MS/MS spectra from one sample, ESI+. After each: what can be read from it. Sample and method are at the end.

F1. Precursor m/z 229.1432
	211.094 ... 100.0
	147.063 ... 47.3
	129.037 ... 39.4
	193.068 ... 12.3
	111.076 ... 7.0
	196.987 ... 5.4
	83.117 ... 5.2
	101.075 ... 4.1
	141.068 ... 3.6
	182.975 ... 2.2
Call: Ion formula C12H21O4+; adduct and structure open. A better scan would help confirm this. Some main peaks are unassigned, so the spectrum may be mixed. Eluted at 19.3 min.

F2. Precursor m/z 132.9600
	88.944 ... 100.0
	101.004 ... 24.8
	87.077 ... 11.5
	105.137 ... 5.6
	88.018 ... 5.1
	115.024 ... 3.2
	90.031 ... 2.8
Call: Reads as inorganic or metal-containing ion. A better scan would help confirm this. Eluted at 19.3 min.

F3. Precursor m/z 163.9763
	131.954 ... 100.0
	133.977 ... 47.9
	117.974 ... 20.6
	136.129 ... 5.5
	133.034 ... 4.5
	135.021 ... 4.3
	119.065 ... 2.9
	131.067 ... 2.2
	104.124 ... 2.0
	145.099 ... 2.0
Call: Reads as inorganic or metal-containing ion. A better scan would help confirm this. Eluted at 19.3 min.

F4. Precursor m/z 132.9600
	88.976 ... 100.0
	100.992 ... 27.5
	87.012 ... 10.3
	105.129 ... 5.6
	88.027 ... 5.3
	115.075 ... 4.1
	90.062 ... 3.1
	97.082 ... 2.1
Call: Reads as inorganic or metal-containing ion. A better scan would help confirm this. Eluted at 19.2 min.

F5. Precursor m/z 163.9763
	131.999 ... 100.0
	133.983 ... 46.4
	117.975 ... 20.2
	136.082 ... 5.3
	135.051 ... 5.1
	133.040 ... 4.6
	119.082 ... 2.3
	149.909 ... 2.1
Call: Reads as inorganic or metal-containing ion. A better scan would help confirm this. Eluted at 19.3 min.

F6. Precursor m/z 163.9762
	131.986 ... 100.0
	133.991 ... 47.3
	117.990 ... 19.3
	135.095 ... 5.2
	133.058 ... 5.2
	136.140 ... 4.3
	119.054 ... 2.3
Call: Probably not a sample metabolite as such: nickel adduct ion, NiC7H6O+. A better scan would help confirm this. Eluted at 19.2 min.

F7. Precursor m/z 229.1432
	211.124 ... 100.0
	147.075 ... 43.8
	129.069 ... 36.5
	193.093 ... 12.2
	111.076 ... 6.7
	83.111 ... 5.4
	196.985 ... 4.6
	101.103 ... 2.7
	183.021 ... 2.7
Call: Ion formula probably C12H21O4+. A better scan would help confirm this. Some main peaks are unassigned, so the spectrum may be mixed. Eluted at 19.2 min.

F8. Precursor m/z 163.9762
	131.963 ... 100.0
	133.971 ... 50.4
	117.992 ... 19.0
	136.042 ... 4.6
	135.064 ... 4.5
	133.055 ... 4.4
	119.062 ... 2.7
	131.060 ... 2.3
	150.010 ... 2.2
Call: Probably not a sample metabolite as such: iron adduct ion, FeC3H8O4+. A better scan would help confirm this. Eluted at 19.2 min.

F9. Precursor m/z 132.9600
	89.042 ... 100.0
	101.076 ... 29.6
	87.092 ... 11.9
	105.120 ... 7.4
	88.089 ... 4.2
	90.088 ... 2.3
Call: Reads as inorganic or metal-containing ion. A better scan would help confirm this. Eluted at 19.2 min.

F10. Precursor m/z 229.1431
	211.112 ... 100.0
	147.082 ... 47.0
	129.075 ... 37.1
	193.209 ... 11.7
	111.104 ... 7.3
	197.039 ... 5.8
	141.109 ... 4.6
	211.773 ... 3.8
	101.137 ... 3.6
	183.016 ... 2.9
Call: Ion formula probably C12H21O4+. A better scan would help confirm this. Some main peaks are unassigned, so the spectrum may be mixed. Eluted at 19.2 min.

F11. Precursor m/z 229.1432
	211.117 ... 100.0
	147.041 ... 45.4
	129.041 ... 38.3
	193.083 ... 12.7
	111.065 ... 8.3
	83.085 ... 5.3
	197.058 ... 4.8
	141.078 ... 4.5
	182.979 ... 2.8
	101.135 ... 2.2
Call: Ion formula probably C12H21O4+. A better scan would help confirm this. Some main peaks are unassigned, so the spectrum may be mixed. Eluted at 19.2 min.

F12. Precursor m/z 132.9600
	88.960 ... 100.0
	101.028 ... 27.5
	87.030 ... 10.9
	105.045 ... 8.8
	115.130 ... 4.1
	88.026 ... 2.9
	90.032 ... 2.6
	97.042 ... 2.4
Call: Reads as inorganic or metal-containing ion. A better scan would help confirm this. Eluted at 19.3 min.

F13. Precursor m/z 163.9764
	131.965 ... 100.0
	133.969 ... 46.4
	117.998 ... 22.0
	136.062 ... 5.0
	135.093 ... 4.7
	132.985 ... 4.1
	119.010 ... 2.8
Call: Probably not a sample metabolite as such: iron adduct ion, FeC3H8O4+. A better scan would help confirm this. Eluted at 19.2 min.

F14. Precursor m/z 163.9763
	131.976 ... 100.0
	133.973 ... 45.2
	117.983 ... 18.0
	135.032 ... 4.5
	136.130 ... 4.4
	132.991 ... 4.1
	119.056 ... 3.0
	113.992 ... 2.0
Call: Reads as inorganic or metal-containing ion. A better scan would help confirm this. Eluted at 19.2 min.

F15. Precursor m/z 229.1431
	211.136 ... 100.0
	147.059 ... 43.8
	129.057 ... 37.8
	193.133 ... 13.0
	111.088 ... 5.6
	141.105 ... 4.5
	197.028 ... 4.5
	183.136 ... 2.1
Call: Ion formula probably C12H21O4+. A better scan would help confirm this. Eluted at 19.2 min.

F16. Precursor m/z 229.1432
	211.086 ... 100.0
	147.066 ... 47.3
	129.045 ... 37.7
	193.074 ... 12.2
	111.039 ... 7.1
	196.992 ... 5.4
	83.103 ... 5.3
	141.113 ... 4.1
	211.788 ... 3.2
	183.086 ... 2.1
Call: Ion formula C12H21O4+; adduct and structure open. A better scan would help confirm this. Some main peaks are unassigned, so the spectrum may be mixed. Eluted at 19.3 min.

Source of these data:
Species: Homo sapiens
MS platform: LTQ Orbitrap Velos (Thermo Scientific)
This injection: material: maternal plasma
Dataset: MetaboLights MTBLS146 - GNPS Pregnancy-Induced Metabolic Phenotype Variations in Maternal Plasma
